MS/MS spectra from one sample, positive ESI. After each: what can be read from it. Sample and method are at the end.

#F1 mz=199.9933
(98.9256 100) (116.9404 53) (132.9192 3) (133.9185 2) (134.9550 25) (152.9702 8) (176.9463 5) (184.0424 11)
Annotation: Likely inorganic or metal-containing ion. A better scan would help confirm this. Confidence 0.78. Retention time: 98 s.

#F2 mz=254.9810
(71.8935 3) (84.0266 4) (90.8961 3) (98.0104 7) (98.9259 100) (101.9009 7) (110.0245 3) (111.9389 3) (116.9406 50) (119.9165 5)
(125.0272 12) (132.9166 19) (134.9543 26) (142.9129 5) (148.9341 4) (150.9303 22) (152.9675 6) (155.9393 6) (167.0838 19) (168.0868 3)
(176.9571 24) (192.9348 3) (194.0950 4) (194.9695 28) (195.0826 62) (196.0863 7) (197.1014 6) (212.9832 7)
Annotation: Likely inorganic or metal-containing ion. Confidence 0.80. Retention time: 37 s.

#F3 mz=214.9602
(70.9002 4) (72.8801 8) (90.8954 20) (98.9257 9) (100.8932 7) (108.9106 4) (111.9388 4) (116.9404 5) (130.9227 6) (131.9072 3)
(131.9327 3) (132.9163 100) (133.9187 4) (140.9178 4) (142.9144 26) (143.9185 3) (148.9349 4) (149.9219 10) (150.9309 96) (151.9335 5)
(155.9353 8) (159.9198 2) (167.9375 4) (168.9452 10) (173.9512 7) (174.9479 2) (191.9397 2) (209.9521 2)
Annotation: Likely inorganic or metal-containing ion. Confidence 0.80. Retention time: 9 s.

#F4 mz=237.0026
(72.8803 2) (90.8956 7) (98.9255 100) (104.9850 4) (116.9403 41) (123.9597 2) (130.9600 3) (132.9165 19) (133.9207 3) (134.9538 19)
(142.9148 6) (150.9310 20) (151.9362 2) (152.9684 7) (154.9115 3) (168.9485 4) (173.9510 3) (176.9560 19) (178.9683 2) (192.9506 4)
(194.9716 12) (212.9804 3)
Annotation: Likely inorganic or metal-containing ion. Confidence 0.80. Retention time: 112 s.

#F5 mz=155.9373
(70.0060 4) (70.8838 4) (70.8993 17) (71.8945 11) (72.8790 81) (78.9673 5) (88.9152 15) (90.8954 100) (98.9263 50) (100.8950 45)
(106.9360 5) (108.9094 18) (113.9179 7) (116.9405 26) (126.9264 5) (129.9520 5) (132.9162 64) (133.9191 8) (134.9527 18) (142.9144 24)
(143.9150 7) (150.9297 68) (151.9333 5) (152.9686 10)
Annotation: Likely inorganic or metal-containing ion. Confidence 0.80. Retention time: 3 s.

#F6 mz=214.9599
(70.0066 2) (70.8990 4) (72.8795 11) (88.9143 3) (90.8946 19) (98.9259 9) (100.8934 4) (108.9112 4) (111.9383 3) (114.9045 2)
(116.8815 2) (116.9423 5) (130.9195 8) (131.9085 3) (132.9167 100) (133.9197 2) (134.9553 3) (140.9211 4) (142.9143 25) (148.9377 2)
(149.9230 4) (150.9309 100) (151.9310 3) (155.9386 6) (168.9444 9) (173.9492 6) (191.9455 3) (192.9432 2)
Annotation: Likely inorganic or metal-containing ion. Confidence 0.80. Retention time: 83 s.

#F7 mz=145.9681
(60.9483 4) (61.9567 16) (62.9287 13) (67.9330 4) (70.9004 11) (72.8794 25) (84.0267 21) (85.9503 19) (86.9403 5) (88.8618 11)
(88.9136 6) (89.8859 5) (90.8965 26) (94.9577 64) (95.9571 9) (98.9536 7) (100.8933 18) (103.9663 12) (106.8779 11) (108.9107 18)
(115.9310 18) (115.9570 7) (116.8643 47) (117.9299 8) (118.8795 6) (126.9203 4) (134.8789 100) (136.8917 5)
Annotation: Likely inorganic or metal-containing ion. Confidence 0.80. Retention time: 25 s.

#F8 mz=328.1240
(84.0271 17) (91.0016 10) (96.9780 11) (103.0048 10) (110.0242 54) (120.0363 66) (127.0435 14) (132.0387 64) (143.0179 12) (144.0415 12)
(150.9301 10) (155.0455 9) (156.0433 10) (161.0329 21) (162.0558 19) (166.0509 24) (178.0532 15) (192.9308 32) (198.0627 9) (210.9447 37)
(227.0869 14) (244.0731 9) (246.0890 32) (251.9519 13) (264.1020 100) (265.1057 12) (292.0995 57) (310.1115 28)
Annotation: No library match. No confident formula. Losses from the precursor: H2O to 310.1115. Retention time: 33 s.

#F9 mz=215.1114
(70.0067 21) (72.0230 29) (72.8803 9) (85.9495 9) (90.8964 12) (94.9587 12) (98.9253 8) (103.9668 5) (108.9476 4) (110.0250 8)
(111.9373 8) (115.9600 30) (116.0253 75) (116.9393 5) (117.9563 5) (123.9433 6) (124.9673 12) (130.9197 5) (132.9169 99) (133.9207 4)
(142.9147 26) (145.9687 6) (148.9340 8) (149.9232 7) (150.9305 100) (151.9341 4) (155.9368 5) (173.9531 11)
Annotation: Likely inorganic or metal-containing ion. Confidence 0.80. Retention time: 32 s.

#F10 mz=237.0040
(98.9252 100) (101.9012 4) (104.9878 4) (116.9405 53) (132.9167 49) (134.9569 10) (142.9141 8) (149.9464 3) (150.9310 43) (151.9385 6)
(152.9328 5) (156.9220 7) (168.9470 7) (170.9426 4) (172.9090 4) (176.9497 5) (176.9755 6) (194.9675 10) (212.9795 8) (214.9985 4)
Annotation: Likely inorganic or metal-containing ion. Confidence 0.80. Retention time: 9 s.

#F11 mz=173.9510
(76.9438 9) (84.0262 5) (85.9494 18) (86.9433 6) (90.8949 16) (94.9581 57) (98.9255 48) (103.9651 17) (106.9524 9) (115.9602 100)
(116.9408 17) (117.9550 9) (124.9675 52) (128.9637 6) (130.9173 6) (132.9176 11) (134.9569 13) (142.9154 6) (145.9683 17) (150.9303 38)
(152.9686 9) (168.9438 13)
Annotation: Likely inorganic or metal-containing ion. Confidence 0.80. Retention time: 50 s.

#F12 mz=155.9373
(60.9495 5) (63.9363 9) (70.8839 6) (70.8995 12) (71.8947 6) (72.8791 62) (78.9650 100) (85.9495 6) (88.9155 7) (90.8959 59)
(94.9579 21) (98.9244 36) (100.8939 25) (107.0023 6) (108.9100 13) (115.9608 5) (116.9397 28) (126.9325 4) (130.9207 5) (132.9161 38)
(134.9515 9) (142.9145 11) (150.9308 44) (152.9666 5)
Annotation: Likely inorganic or metal-containing ion. Confidence 0.80. Retention time: 91 s.

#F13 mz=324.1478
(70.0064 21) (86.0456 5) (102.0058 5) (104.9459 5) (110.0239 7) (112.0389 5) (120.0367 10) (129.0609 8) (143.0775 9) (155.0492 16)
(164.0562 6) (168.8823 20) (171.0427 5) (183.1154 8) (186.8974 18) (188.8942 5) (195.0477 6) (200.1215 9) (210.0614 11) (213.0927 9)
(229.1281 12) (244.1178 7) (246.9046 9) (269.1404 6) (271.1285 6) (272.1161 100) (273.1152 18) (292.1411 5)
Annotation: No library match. No confident formula. Retention time: 82 s.

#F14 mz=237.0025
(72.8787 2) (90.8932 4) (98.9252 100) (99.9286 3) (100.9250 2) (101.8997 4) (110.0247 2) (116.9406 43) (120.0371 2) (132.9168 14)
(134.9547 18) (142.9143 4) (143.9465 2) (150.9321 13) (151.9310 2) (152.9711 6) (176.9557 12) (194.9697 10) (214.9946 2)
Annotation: Likely inorganic or metal-containing ion. Confidence 0.80. Retention time: 74 s.

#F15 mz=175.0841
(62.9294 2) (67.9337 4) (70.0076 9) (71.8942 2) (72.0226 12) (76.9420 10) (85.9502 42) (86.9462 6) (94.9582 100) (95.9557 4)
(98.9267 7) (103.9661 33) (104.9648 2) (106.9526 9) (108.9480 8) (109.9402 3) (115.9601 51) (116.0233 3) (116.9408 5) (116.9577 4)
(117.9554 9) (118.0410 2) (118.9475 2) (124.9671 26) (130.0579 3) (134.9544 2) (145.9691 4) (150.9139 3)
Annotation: Likely inorganic or metal-containing ion. Confidence 0.80. Retention time: 19 s.

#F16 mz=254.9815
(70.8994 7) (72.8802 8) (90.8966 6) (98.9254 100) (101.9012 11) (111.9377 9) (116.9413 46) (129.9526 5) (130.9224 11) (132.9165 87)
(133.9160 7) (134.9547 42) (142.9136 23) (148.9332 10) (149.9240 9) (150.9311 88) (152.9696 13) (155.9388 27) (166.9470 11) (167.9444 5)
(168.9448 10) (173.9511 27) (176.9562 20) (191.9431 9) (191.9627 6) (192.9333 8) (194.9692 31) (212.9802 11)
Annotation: Likely inorganic or metal-containing ion. Confidence 0.80. Retention time: 78 s.

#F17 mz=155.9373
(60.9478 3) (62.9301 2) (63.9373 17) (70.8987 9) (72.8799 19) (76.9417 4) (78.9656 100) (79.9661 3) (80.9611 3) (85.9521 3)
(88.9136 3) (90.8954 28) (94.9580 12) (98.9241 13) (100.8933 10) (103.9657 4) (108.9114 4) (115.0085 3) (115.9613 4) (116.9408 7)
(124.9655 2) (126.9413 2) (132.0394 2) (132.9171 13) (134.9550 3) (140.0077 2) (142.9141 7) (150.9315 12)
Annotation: Likely inorganic or metal-containing ion. Confidence 0.80. Retention time: 50 s.

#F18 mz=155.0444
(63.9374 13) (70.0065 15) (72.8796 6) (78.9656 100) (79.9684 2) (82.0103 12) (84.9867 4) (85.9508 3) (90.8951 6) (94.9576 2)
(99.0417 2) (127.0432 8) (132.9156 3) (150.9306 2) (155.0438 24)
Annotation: Likely inorganic or metal-containing ion. Confidence 0.80. Retention time: 24 s.

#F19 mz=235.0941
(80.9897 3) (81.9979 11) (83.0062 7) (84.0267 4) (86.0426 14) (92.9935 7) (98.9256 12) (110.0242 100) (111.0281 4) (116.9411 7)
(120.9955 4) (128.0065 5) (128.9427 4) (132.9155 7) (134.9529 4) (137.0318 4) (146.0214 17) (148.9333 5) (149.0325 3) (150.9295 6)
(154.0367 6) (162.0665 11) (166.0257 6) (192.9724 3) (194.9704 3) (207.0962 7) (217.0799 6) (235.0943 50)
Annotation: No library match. Tentative formulas, best first: C8H15N2O6+ (score 0.26, explains 34%). Retention time: 20 s.

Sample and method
Sample origin: Bacteroides thetaiotaomicron
Instrument: impact HD
Run details: setting: anaerobic; medium: diluted BHI; treatment: chemical mixture; extract: 50% methanol-water; strain: VPI-5482; time: 48 h
Study: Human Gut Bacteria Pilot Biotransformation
